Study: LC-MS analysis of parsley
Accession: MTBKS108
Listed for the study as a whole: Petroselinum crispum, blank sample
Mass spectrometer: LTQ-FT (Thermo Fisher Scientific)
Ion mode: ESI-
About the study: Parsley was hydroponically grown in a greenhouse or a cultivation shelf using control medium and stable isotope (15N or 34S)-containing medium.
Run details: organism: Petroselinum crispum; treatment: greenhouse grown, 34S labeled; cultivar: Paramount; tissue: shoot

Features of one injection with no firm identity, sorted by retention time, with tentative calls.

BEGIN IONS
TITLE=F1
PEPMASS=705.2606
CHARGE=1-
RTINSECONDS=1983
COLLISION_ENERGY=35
197.042 7
359.128 100 C23H19O4-
END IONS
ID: Ion formula probably C31H45O18-. A better scan would help confirm this.

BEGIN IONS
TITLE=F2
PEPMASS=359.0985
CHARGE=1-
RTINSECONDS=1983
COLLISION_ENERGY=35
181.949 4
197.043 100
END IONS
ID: The ion is C15H19O10-. A better scan would help confirm this. Some main peaks are unassigned, so the spectrum may be mixed.

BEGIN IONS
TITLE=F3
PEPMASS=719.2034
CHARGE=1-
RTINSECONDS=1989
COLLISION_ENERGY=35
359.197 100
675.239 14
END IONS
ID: Ion formula probably C30H39O20-. Another ion of the same compound would help confirm this. Some main peaks are unassigned, so the spectrum may be mixed.

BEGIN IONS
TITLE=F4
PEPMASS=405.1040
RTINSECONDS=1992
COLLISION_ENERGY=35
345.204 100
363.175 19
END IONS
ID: The ion is C16H21O12-. Another ion of the same compound would help confirm this. Some main peaks are unassigned, so the spectrum may be mixed.

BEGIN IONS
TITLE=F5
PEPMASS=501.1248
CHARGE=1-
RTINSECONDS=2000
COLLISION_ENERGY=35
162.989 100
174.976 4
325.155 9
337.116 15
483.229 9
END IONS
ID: The ion is C21H25O14-. A better scan would help confirm this.

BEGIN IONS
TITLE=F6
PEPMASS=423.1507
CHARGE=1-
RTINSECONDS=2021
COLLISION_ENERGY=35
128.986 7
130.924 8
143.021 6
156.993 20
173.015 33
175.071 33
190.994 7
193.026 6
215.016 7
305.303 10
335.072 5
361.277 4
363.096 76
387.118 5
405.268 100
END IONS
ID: The ion is C17H27O12-. A better scan would help confirm this. Some main peaks are unassigned, so the spectrum may be mixed.

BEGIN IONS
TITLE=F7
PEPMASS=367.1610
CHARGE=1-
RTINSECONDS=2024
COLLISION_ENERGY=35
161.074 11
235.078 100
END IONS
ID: The ion is C15H27O10-. A better scan would help confirm this. Some main peaks are unassigned, so the spectrum may be mixed.

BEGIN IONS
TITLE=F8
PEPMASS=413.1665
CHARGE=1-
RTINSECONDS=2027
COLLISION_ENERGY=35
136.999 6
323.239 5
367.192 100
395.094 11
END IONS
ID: The ion is C16H29O12-. A better scan would help confirm this. Some main peaks are unassigned, so the spectrum may be mixed.

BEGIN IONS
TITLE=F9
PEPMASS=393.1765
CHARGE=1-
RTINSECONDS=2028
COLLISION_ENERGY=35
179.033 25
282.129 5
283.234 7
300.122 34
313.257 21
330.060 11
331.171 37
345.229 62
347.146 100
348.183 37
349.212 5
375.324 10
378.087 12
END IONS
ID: The ion is C17H29O10-. A better scan would help confirm this. Some main peaks are unassigned, so the spectrum may be mixed.

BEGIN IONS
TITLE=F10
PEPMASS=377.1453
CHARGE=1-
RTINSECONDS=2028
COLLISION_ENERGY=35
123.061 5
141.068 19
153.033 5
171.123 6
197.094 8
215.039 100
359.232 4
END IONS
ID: The ion is C16H25O10-. A better scan would help confirm this.

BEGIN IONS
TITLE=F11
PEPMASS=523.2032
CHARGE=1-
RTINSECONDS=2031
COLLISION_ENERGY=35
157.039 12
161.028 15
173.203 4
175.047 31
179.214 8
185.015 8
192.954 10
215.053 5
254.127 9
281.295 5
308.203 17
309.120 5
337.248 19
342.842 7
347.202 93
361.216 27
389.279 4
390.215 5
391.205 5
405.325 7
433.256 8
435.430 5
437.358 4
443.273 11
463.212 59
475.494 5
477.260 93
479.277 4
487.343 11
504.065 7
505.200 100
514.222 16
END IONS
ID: Ion formula probably C22H35O14-. A better scan would help confirm this. Some main peaks are unassigned, so the spectrum may be mixed.

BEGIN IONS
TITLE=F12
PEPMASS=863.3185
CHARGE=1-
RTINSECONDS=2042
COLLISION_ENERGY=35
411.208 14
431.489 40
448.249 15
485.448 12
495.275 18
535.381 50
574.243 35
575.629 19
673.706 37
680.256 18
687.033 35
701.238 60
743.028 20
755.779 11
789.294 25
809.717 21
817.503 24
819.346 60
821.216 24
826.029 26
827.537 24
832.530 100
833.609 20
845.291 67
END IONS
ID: The ion is C38H55O22-. Another ion of the same compound would help confirm this. Some main peaks are unassigned, so the spectrum may be mixed.

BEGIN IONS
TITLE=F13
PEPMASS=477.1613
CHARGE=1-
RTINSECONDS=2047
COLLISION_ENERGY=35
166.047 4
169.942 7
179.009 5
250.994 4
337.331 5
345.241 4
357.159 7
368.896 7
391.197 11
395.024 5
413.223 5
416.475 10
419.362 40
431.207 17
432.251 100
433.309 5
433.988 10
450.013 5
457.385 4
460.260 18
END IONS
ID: The ion is C20H29O13-. Another ion of the same compound would help confirm this. Some main peaks are unassigned, so the spectrum may be mixed.

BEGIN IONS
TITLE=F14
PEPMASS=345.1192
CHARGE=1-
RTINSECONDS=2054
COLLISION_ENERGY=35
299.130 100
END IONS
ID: The ion is C15H21O9-. A better scan would help confirm this. Some main peaks are unassigned, so the spectrum may be mixed.

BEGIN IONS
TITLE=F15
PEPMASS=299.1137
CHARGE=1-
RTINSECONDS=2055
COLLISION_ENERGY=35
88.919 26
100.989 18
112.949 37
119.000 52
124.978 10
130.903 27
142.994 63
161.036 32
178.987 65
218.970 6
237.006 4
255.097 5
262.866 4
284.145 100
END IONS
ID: Ion formula probably C14H19O7-. A better scan would help confirm this. Some main peaks are unassigned, so the spectrum may be mixed.

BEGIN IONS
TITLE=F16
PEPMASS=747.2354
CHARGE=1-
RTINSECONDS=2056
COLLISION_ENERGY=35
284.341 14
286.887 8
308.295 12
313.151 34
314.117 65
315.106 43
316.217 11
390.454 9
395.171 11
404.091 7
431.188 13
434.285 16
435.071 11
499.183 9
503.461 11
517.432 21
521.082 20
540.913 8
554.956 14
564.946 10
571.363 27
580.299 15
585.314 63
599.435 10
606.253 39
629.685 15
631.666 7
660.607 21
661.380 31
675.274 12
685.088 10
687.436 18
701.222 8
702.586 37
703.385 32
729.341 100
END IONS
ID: Ion formula probably C32H43O20-. Some main peaks are unassigned, so the spectrum may be mixed.
